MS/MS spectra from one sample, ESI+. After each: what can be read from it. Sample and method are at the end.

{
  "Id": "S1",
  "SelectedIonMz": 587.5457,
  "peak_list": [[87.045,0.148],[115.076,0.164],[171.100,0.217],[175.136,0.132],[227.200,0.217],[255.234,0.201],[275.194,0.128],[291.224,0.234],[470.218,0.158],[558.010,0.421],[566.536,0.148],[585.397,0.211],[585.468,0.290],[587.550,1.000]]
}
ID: Ion formula probably C36H72N2NaO2+. Another ion of the same compound would help confirm this. Retention 541 s.

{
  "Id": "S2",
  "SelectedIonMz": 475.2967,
  "peak_list": [[98.985,1.000,"H4O4P+"],[267.174,0.155,"C19H23O+"],[268.178,0.057],[363.173,0.073,"C20H28O4P+"],[419.234,0.052,"C24H36O4P+ loss of C4H8"],[435.358,0.228],[436.364,0.098],[473.276,0.050]]
}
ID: Ion formula probably C28H44O4P+. This scan alone may not settle the call. Retention 543 s.

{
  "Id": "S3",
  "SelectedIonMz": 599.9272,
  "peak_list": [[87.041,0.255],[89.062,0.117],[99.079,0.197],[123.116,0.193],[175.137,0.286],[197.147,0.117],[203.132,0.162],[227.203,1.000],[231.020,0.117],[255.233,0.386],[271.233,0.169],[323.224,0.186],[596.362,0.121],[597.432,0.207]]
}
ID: Low-mass fragments fit 123.116 C9H15+. Formula: undetermined. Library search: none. Retention 544 s.

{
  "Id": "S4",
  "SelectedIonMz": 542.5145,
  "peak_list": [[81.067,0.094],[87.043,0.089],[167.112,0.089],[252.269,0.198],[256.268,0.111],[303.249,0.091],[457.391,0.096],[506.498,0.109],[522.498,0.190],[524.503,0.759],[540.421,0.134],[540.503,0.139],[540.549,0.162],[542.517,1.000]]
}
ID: Composition C33H68NO4+; not identified further. Retention 545 s.

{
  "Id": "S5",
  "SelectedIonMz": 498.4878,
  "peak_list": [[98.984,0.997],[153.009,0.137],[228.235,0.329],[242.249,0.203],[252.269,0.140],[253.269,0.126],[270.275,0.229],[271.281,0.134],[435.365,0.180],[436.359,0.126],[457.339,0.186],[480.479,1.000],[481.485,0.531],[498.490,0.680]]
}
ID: Composition C31H64NO3+; not identified further. This scan alone may not settle the call. Retention 546 s.

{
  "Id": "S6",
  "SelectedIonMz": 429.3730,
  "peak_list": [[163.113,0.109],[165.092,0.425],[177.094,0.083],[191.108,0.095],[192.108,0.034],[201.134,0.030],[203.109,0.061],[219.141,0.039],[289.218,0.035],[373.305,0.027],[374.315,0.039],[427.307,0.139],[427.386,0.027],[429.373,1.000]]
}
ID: Composition C29H49O2+; not identified further. Retention 548 s.

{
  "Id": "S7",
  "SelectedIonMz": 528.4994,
  "peak_list": [[83.083,0.100],[87.044,0.110,"C4H7O2+"],[190.901,0.096],[226.257,0.103],[228.210,0.103],[256.265,0.309],[266.297,0.113],[274.275,0.117,"C16H36NO2+"],[347.366,0.217],[421.276,0.103],[510.487,1.000,"C32H64NO3+ loss of H2O"],[511.501,0.220],[525.412,0.134],[528.497,0.773,"C32H66NO4+ (precursor)"]]
}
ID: Likely formula C32H65NO4 ([M+H]+, ion C32H66NO4+). Retention 550 s.

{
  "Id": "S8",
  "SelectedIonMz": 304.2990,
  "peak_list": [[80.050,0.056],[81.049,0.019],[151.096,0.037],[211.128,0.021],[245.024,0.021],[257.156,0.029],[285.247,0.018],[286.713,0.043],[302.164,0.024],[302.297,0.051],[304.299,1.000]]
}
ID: Ion formula probably C21H38N+. Retention 551 s.

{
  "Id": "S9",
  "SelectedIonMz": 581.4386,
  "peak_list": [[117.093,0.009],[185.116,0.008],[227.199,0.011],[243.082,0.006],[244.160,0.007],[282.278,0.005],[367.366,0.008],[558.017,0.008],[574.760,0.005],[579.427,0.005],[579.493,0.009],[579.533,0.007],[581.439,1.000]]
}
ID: Ion formula probably C32H62NaO7+. Another ion of the same compound would help confirm this. Retention 552 s.

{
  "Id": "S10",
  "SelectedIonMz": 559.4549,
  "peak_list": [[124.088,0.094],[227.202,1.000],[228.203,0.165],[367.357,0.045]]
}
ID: Composition C32H63O7+; not identified further. This scan alone may not settle the call. Retention 552 s.

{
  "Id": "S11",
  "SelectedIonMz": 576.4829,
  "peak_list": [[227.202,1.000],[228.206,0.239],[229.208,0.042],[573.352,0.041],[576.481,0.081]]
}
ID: Ion formula probably C32H66NO7+. Another ion of the same compound would help confirm this. Retention 554 s.

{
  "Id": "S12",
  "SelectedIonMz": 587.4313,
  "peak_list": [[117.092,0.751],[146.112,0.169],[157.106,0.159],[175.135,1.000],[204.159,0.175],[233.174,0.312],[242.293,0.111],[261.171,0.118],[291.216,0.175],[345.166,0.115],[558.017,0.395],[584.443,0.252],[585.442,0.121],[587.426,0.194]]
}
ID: Low-mass fragments fit 117.092 C6H13O2+. Formula: undetermined. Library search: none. Retention 556 s.

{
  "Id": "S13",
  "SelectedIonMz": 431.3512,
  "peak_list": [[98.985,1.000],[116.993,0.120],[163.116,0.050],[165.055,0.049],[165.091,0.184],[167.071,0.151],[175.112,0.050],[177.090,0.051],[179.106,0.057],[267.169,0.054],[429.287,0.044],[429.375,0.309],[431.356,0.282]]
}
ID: Ion formula probably C28H47O3+. This scan alone may not settle the call. Much of the strong signal is not assigned to this ion. Retention 556 s.

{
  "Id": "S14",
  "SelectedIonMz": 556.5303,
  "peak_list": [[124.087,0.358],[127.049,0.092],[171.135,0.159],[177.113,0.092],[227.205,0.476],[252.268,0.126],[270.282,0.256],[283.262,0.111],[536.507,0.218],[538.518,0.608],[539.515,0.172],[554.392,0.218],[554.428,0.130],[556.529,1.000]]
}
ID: Composition C34H70NO4+; not identified further. Retention 557 s.

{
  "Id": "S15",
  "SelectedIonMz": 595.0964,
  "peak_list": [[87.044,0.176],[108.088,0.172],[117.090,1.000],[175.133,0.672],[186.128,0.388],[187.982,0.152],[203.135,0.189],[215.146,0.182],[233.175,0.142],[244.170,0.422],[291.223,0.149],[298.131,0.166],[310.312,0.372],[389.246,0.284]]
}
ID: Low-mass fragments fit 87.044 C4H7O2+. Formula: undetermined. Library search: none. Retention 558 s.

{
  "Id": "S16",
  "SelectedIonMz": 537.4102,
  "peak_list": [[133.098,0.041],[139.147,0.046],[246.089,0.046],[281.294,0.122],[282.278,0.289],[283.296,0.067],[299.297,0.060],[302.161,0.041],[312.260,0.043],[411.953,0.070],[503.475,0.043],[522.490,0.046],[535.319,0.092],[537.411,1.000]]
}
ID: Ion formula probably C30H58NaO6+. Another ion of the same compound would help confirm this. Retention 558 s.

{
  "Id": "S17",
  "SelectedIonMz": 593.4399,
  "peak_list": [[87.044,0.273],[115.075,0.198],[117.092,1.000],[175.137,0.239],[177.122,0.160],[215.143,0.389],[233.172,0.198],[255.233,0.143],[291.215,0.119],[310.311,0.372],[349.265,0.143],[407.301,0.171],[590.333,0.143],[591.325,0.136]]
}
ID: Ion formula probably C30H61N2O9+. This scan alone may not settle the call. Retention 559 s.

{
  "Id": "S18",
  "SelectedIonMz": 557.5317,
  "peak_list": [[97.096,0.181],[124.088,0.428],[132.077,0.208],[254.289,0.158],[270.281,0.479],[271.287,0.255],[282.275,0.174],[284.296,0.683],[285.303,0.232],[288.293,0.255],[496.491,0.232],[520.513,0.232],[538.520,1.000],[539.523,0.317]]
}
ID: Ion formula probably C34H70NO4+. What was isolated is the M+1 isotope of that ion. Retention 564 s.

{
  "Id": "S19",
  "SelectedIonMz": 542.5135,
  "peak_list": [[87.044,0.043,"C4H7O2+"],[240.269,0.061,"C16H34N+"],[252.271,0.222],[270.282,0.309],[271.285,0.054],[272.256,0.083],[506.496,0.047],[524.503,0.883,"C33H66NO3+ loss of H2O"],[525.507,0.293],[526.510,0.077],[540.534,0.045],[542.516,1.000,"C33H68NO4+ (precursor)"]]
}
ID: Likely formula C33H67NO4 ([M+H]+, ion C33H68NO4+). This scan alone may not settle the call. Retention 565 s.

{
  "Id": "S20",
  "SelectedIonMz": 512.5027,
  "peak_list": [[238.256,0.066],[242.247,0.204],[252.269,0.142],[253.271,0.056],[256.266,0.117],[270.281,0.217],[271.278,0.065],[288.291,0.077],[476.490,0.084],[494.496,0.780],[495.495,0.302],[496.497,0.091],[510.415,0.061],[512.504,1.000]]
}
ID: Composition C32H66NO3+; not identified further. This scan alone may not settle the call. Retention 567 s.

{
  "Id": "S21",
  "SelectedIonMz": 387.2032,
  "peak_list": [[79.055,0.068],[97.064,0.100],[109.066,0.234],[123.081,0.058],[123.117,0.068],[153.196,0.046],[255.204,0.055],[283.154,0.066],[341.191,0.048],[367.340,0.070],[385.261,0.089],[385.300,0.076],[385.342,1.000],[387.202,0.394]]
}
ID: Low-mass fragments fit 123.117 C9H15+, 123.081 C8H11O+, 79.055 C6H7+. Formula: undetermined. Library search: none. Retention 569 s.

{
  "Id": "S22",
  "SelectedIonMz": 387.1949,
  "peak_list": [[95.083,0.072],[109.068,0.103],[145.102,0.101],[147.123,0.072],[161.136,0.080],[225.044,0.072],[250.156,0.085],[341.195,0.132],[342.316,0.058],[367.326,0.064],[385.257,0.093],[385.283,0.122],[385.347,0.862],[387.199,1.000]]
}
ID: Low-mass fragments fit 145.102 C11H13+. Formula: undetermined. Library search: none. Retention 570 s.

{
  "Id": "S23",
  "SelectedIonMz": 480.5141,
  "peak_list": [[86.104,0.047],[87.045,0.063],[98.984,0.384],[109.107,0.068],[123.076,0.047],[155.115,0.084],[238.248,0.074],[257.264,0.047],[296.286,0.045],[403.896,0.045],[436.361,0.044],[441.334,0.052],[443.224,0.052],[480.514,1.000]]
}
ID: Ion formula probably C32H66NO+. This scan alone may not settle the call. Retention 570 s.

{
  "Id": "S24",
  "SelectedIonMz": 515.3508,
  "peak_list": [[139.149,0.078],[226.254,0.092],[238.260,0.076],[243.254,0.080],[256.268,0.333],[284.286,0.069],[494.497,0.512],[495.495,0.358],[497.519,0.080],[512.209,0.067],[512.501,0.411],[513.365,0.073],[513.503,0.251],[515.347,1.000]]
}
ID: Low-mass fragments fit 139.149 C10H19+. Formula: undetermined. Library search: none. Retention 572 s.

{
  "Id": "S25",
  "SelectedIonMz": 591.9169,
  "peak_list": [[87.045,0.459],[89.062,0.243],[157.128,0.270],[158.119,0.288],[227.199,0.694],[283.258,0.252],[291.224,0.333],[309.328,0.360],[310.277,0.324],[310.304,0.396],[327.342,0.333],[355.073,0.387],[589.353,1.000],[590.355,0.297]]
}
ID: Low-mass fragments fit 87.045 C4H7O2+. Formula: undetermined. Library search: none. Retention 573 s.

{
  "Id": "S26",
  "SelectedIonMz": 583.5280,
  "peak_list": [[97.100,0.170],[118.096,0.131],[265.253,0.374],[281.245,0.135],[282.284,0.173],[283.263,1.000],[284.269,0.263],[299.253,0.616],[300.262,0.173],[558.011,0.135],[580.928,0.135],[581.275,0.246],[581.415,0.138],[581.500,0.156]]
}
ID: Ion formula probably C36H71O5+. Much of the strong signal is not assigned to this ion. Retention 574 s.

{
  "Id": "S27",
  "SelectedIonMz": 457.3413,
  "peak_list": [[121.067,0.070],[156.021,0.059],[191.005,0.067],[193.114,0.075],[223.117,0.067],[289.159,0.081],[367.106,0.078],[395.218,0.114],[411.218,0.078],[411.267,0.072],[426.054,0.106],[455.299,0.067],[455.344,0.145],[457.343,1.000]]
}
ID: Ion formula probably C28H45N2O3+. This scan alone may not settle the call. Retention 575 s.

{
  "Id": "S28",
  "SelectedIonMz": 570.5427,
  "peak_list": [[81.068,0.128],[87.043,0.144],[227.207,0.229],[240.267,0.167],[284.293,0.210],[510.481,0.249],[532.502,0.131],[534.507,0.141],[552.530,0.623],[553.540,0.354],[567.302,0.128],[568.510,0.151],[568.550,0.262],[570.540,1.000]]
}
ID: Losses from the precursor: H2O to 552.530. Low-mass fragments fit 87.043 C4H7O2+. Formula: undetermined. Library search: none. Retention 577 s.

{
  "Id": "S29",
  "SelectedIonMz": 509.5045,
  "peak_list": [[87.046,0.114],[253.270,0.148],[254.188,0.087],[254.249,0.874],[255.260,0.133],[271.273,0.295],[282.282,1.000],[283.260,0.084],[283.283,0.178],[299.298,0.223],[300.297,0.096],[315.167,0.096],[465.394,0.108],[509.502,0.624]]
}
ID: Ion formula probably C32H65N2O2+. This scan alone may not settle the call. Retention 581 s.

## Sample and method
Source: Homo sapiens
MS platform: maXis impact HD
Run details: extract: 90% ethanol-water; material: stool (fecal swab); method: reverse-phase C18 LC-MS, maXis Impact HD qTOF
Dataset: American Gut Phase 1 - Metabolomics
